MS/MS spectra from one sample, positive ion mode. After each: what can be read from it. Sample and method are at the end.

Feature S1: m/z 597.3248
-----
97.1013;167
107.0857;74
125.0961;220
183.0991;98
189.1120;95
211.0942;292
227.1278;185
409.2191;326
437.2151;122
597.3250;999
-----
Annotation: Ion formula probably C29H50NaO11+. tR 4.8 min.
Peak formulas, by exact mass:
97.1013 = C7H13+
107.0857 = C8H11+
125.0961 = C8H13O+
183.0991 = C8H16NaO3+
189.1120 = C9H17O4+
211.0942 = C9H16NaO4+
227.1278 = C12H19O4+
409.2191 = C20H34NaO7+
437.2151 = C21H34NaO8+
597.3250 = C29H50NaO11+ precursor

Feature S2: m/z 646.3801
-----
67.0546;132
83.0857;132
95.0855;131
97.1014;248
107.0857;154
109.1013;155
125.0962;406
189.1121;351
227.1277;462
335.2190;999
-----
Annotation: Fragments with one fitting formula: 125.0962 C8H13O+, 109.1013 C8H13+, 107.0857 C8H11+, 97.1014 C7H13+, 95.0855 C7H11+, 83.0857 C6H11+, 67.0546 C5H7+. tR 4.9 min.

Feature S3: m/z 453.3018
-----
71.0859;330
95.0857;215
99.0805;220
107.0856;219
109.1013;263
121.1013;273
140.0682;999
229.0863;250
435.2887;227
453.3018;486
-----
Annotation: Ion formula probably C29H41O4+. A better scan would help confirm this. (p = 0.57). tR 5.0 min.
Peak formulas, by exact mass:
71.0859 = C5H11+
95.0857 = C7H11+
99.0805 = C6H11O+
107.0856 = C8H11+
109.1013 = C8H13+
121.1013 = C9H13+
229.0863 = C14H13O3+
435.2887 = C29H39O3+
453.3018 = C29H41O4+ precursor

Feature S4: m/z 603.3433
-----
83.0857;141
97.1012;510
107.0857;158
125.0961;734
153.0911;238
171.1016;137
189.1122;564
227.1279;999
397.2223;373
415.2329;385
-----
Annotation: Fragments with one fitting formula: 171.1016 C9H15O3+, 125.0961 C8H13O+, 107.0857 C8H11+, 97.1012 C7H13+, 83.0857 C6H11+. tR 4.9 min.

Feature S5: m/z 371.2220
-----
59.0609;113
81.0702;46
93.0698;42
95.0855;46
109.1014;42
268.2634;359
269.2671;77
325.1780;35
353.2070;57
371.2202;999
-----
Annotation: Ion formula probably C23H31O4+. tR 4.8 min.

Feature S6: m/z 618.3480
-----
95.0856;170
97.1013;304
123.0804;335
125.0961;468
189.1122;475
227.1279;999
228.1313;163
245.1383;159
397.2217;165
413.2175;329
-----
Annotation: Ranked ion formulas (unconfirmed): C30H52NO12+ (96% of fragment height). Under C30H52NO12+: assigned ions: 413.2175 C21H33O8+, 397.2217 C21H33O7+, 245.1383 C12H21O5+, 227.1279 C12H19O4+, 189.1122 C9H17O4+, 125.0961 C8H13O+, 123.0804 C8H11O+, 97.1013 C7H13+, 95.0856 C7H11+. tR 4.8 min.

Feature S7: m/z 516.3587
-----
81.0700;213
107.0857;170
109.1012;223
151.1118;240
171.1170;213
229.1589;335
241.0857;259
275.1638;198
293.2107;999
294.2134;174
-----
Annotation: Fragments with one fitting formula: 171.1170 C13H15+, 151.1118 C10H15O+, 109.1012 C8H13+, 107.0857 C8H11+, 81.0700 C6H9+. tR 5.0 min.

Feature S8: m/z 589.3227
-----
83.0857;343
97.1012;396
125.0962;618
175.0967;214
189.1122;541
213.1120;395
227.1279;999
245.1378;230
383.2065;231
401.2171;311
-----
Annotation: Ion formula probably C29H49O12+. tR 4.7 min.
Peak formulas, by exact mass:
83.0857 = C6H11+
97.1012 = C7H13+
125.0962 = C8H13O+
175.0967 = C8H15O4+
189.1122 = C9H17O4+
213.1120 = C11H17O4+
227.1279 = C12H19O4+
245.1378 = C12H21O5+
383.2065 = C20H31O7+
401.2171 = C20H33O8+

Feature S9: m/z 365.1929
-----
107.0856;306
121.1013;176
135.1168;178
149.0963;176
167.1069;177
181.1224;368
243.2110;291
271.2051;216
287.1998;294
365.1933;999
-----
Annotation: Ion formula probably C18H30NaO6+. (p = 0.57). tR 4.9 min.
Peak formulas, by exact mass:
107.0856 = C8H11+
121.1013 = C9H13+
135.1168 = C10H15+
149.0963 = C10H13O+
167.1069 = C10H15O2+
181.1224 = C11H17O2+
365.1933 = C18H30NaO6+ precursor

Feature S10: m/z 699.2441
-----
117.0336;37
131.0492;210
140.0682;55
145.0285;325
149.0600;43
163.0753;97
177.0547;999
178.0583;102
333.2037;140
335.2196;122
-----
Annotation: Ion formula probably C39H39O12+. (p = 0.66). tR 4.8 min.
Peak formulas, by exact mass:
131.0492 = C9H7O+
145.0285 = C9H5O2+
149.0600 = C9H9O2+
163.0753 = C10H11O2+
177.0547 = C10H9O3+

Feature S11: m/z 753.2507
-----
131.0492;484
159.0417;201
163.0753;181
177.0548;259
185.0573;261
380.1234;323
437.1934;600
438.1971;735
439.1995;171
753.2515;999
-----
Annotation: Tentatively Erythro-carolignan E, COc1cc(C=CC(=O)OCCCc2ccc(OC(COC(=O)C=Cc3ccc(O)c(OC)c3)C(O)c3ccc(O)c(OC)c3)c(OC)c2)ccc1O or a related isomer (C40H42O13, [M+Na]+). (p = 0.52). tR 4.8 min.
Peak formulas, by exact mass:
131.0492 = C9H7O+
159.0417 = C8H8NaO2+
163.0753 = C10H11O2+
177.0548 = C10H9O3+
185.0573 = C10H10NaO2+
437.1934 = C24H30NaO6+
753.2515 = C40H42NaO13+ precursor
Possible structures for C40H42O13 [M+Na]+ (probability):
32% Erythro-carolignan E, COc1cc(C=CC(=O)OCCCc2ccc(OC(COC(=O)C=Cc3ccc(O)c(OC)c3)C(O)c3ccc(O)c(OC)c3)c(OC)c2)ccc1O
4% COc1ccc(C(O)C(COC(=O)C=Cc2ccc(O)c(OC)c2)Oc2ccc(CCCOC(=O)C=Cc3ccc(O)c(OC)c3)cc2OC)cc1O
64% none of these

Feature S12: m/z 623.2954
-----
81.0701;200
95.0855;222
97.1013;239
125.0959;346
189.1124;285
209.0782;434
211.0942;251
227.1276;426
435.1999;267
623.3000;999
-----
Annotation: Fragments with one fitting formula: 97.1013 C7H13+, 95.0855 C7H11+, 81.0701 C6H9+. tR 4.8 min.

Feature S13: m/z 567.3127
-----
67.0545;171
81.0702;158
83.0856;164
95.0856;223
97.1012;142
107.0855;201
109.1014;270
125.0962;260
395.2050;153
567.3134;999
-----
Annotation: Fragments with one fitting formula: 125.0962 C8H13O+, 109.1014 C8H13+, 107.0855 C8H11+, 97.1012 C7H13+, 95.0856 C7H11+, 83.0856 C6H11+, 81.0702 C6H9+, 67.0545 C5H7+. Ranked ion formulas (unconfirmed): C28H48NaO10+ (100% of fragment height). tR 4.9 min.

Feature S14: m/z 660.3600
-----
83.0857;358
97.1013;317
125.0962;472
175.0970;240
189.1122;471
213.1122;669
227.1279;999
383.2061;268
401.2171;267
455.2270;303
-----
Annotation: Fragments with one fitting formula: 125.0962 C8H13O+, 97.1013 C7H13+, 83.0857 C6H11+. tR 4.8 min.

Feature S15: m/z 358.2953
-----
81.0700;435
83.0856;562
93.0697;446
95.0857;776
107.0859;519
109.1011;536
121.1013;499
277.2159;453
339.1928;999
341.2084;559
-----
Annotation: The ion is C20H40NO4+. Class: Fatty Acyls. A better scan would help confirm this. (p = 0.97). tR 4.8 min.
Peak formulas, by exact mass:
81.0700 = C6H9+
83.0856 = C6H11+
93.0697 = C7H9+
95.0857 = C7H11+
107.0859 = C8H11+
109.1011 = C8H13+
121.1013 = C9H13+
277.2159 = C18H29O2+

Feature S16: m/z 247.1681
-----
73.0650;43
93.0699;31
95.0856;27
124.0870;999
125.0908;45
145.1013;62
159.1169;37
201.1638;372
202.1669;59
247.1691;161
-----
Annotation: Ion formula probably C16H23O2+. A better scan would help confirm this. tR 4.9 min.

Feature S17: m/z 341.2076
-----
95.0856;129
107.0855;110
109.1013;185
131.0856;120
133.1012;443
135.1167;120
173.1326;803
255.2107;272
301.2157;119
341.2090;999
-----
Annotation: Ion C20H30NaO3+, likely [M+Na]+ of C20H30O3; structure open. A better scan would help confirm this. (p = 0.76). tR 5.0 min.
Peak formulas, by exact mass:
95.0856 = C7H11+
107.0855 = C8H11+
109.1013 = C8H13+
131.0856 = C10H11+
133.1012 = C10H13+
135.1167 = C10H15+
173.1326 = C13H17+
255.2107 = C19H27+
301.2157 = C20H29O2+
341.2090 = C20H30NaO3+ precursor
Possible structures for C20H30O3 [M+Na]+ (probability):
5% 12-Hydroxyabietic acid, CC(C)C1=CC2=CCC3C(C)(C(=O)O)CCCC3(C)C2CC1O
5% (Ent-7alpha)-7-Hydroxy-8(14),15-pimaradien-19-oic acid, C=CC1(C)C=C2C(O)CC3C(C)(C(=O)O)CCCC3(C)C2CC1
90% none of these

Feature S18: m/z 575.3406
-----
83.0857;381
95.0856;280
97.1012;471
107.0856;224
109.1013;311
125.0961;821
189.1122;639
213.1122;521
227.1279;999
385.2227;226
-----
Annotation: Ion formula probably C29H51O11+. tR 4.8 min.
Peak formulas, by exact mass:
83.0857 = C6H11+
95.0856 = C7H11+
97.1012 = C7H13+
107.0856 = C8H11+
109.1013 = C8H13+
125.0961 = C8H13O+
189.1122 = C9H17O4+
213.1122 = C11H17O4+
227.1279 = C12H19O4+
385.2227 = C20H33O7+

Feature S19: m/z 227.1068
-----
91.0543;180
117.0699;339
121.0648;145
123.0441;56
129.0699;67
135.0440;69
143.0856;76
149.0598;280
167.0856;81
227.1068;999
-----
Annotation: Tentatively Pinosylvin methyl ether, COc1cc(O)cc(C=Cc2ccccc2)c1 or a related isomer (C15H14O2, [M+H]+). (p = 0.51). tR 4.8 min.
Peak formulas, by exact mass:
91.0543 = C7H7+
117.0699 = C9H9+
121.0648 = C8H9O+
123.0441 = C7H7O2+
129.0699 = C10H9+
135.0440 = C8H7O2+
143.0856 = C11H11+
149.0598 = C9H9O2+
167.0856 = C13H11+
227.1068 = C15H15O2+ precursor
Possible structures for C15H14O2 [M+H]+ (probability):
38% Pinosylvin methyl ether, COc1cc(O)cc(C=Cc2ccccc2)c1
4% C=C1C(OC)=CC(=O)C1C=Cc1ccccc1
3% 5-methoxy-2-[(E)-2-phenylethenyl]phenol, COc1ccc(C=Cc2ccccc2)c(O)c1
55% none of these

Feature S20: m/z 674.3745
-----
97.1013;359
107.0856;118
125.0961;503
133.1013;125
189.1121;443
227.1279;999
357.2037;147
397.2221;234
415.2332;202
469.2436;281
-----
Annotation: Fragments with one fitting formula: 133.1013 C10H13+, 125.0961 C8H13O+, 107.0856 C8H11+, 97.1013 C7H13+. tR 4.9 min.

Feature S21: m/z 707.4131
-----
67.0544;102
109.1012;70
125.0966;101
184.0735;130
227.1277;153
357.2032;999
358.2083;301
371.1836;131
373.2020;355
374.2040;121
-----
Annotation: Ion formula probably C40H60NaO9+. (p = 0.58). tR 4.7 min.
Peak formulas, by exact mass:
67.0544 = C5H7+
109.1012 = C8H13+
125.0966 = C8H13O+
184.0735 = C9H12O4+•
227.1277 = C12H19O4+
357.2032 = C20H30NaO4+
373.2020 = C22H29O5+

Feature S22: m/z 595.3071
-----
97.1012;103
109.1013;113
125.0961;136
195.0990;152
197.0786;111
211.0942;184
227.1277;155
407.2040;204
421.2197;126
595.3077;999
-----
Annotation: Fragments with one fitting formula: 125.0961 C8H13O+, 109.1013 C8H13+, 97.1012 C7H13+. Ranked ion formulas (unconfirmed): C29H48NaO11+ (96% of fragment height). tR 4.9 min.

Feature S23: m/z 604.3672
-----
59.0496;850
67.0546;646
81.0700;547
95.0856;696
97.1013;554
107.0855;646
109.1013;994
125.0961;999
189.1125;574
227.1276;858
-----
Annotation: Ion C30H54NO11+, likely [M+NH4]+ of C30H50O11; structure open. (p = 0.86). tR 4.9 min.
Peak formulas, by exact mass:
59.0496 = C3H7O+
67.0546 = C5H7+
81.0700 = C6H9+
95.0856 = C7H11+
97.1013 = C7H13+
107.0855 = C8H11+
109.1013 = C8H13+
125.0961 = C8H13O+
189.1125 = C9H17O4+
227.1276 = C12H19O4+

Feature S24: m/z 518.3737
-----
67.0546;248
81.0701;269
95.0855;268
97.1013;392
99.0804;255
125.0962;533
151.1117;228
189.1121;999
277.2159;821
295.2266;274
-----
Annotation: Fragments with one fitting formula: 151.1117 C10H15O+, 125.0962 C8H13O+, 99.0804 C6H11O+, 97.1013 C7H13+, 95.0855 C7H11+, 81.0701 C6H9+, 67.0546 C5H7+. tR 4.8 min.

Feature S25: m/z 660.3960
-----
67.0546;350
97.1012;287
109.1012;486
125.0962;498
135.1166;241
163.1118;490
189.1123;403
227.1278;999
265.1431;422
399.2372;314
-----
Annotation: Ion formula probably C33H58NO12+. (p = 0.56). tR 4.9 min.
Peak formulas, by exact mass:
67.0546 = C5H7+
97.1012 = C7H13+
109.1012 = C8H13+
125.0962 = C8H13O+
135.1166 = C10H15+
163.1118 = C11H15O+
189.1123 = C9H17O4+
227.1278 = C12H19O4+
265.1431 = C15H21O4+
399.2372 = C21H35O7+

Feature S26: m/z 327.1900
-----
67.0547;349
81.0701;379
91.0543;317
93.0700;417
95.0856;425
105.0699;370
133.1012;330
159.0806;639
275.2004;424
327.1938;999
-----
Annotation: Fragments with one fitting formula: 133.1012 C10H13+, 105.0699 C8H9+, 95.0856 C7H11+, 93.0700 C7H9+, 91.0543 C7H7+, 81.0701 C6H9+, 67.0547 C5H7+. Possible markers: 91.0543 (benzyl or tropylium). tR 4.8 min.

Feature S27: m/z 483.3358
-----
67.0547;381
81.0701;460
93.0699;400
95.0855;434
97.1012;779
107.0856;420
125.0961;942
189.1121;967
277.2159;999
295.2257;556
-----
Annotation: Fragments with one fitting formula: 125.0961 C8H13O+, 107.0856 C8H11+, 97.1012 C7H13+, 95.0855 C7H11+, 93.0699 C7H9+, 81.0701 C6H9+, 67.0547 C5H7+. tR 4.8 min.

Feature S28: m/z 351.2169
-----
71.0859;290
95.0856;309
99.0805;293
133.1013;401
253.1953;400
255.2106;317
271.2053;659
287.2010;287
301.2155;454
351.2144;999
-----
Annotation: Ion formula probably C20H31O5+. A better scan would help confirm this. (p = 0.81). tR 4.9 min.
Peak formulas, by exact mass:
71.0859 = C5H11+
95.0856 = C7H11+
99.0805 = C6H11O+
133.1013 = C10H13+
253.1953 = C19H25+
255.2106 = C19H27+
271.2053 = C19H27O+
287.2010 = C19H27O2+
351.2144 = C20H31O5+ precursor

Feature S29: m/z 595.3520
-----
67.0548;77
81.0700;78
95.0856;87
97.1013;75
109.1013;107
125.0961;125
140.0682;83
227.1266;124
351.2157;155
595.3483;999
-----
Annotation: Fragments with one fitting formula: 125.0961 C8H13O+, 109.1013 C8H13+, 97.1013 C7H13+, 95.0856 C7H11+, 81.0700 C6H9+, 67.0548 C5H7+. tR 4.8 min.

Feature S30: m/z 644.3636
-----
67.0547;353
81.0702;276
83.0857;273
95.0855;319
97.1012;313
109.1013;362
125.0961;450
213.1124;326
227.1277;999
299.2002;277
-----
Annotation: Ion formula probably C30H55NNaO12+. Another ion of the same compound would help confirm this. (p = 0.62). tR 5.0 min.
Peak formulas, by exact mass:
67.0547 = C5H7+
81.0702 = C6H9+
83.0857 = C6H11+
95.0855 = C7H11+
97.1012 = C7H13+
109.1013 = C8H13+
125.0961 = C8H13O+
213.1124 = C11H17O4+
227.1277 = C12H19O4+
299.2002 = C20H27O2+

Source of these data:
Organism or sample type: Mus musculus
MS platform: Q Exactive
Study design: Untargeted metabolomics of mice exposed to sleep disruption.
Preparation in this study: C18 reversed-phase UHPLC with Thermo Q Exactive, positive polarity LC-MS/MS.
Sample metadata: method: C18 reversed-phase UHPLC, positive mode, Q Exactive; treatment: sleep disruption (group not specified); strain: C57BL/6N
Dataset: ONR MouseStudy
Keywords: Sleep disruption
